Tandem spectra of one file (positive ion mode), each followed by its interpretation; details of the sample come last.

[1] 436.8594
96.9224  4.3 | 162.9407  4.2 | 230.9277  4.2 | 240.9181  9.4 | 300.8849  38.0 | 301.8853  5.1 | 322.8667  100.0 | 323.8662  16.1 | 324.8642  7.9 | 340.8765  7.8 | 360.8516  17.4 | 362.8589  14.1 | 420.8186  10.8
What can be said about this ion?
Likely inorganic or metal-containing ion. Confidence 0.80. Observed at 4.6 min.

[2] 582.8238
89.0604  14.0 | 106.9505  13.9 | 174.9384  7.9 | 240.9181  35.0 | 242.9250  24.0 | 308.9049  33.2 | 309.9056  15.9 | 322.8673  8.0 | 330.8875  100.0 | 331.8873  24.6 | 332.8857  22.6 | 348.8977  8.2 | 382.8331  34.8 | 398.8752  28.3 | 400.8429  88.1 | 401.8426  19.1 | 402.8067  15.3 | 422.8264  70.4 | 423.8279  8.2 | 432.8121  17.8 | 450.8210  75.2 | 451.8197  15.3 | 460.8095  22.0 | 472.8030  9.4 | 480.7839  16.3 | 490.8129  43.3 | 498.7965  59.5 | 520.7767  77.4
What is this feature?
Likely inorganic or metal-containing ion. Confidence 0.80. Observed at 4.6 min.

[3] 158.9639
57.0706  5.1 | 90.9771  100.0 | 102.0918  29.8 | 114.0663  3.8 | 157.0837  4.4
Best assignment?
Likely inorganic or metal-containing ion. Confidence 0.80. Observed at 4.7 min.

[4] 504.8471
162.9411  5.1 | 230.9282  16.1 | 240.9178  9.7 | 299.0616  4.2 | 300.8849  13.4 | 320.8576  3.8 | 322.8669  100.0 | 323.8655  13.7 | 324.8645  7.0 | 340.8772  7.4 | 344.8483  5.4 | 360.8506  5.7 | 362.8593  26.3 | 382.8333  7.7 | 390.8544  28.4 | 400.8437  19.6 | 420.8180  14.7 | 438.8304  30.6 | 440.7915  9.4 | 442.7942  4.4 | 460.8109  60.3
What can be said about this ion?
Likely inorganic or metal-containing ion. Confidence 0.80. Observed at 4.7 min.

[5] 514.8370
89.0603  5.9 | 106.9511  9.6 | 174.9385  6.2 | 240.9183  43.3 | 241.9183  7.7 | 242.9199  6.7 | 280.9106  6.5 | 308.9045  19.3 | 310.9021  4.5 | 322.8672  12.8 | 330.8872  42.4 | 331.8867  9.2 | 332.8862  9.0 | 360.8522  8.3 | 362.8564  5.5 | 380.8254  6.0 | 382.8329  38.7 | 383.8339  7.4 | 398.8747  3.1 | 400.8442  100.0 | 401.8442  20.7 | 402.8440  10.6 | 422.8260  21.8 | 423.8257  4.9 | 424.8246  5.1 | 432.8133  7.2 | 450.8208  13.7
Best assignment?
Likely inorganic or metal-containing ion. Confidence 0.80. Observed at 4.8 min.

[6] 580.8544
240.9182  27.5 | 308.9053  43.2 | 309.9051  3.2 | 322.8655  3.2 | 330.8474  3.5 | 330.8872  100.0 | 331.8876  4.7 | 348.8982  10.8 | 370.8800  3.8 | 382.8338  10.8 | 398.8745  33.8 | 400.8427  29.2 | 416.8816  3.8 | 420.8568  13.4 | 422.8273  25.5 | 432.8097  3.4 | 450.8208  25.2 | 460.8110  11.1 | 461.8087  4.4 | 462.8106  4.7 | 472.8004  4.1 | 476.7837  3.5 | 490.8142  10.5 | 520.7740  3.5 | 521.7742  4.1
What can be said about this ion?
Likely inorganic or metal-containing ion. Confidence 0.80. Observed at 4.8 min.

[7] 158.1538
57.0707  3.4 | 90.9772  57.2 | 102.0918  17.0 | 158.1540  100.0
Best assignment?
Likely formula C9H19NO ([M+H]+, ion C9H20NO+). Observed at 4.9 min.

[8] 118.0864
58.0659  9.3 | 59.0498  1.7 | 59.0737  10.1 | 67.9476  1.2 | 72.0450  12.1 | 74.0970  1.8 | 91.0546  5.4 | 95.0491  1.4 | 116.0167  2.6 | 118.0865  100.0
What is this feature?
Tentative composition C5H12NO2+. Confidence 0.81. Observed at 4.9 min.
Peak assignments: 118.0865 C5H12NO2+ (precursor) | 74.0970 C4H12N+ loss of CO2 | 72.0450 C3H6NO+ loss of C2H6O | 59.0498 C3H7O+ loss of C2H5NO | 58.0659 C3H8N+ loss of C2H4O2

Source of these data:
Species: Thalassiosira weissflogii
MS platform: Q Exactive Plus
Treatment: hydrogen peroxide hydrolysis (3% H2O2, 50 C, 8 h)
Material: mannose-rich polymer (slime)
Project: Cut slime Mannose partlial hydrolysis 1-10dilution LC-MS HILIC Orbitrap pos+neg MSMStop5
MassIVE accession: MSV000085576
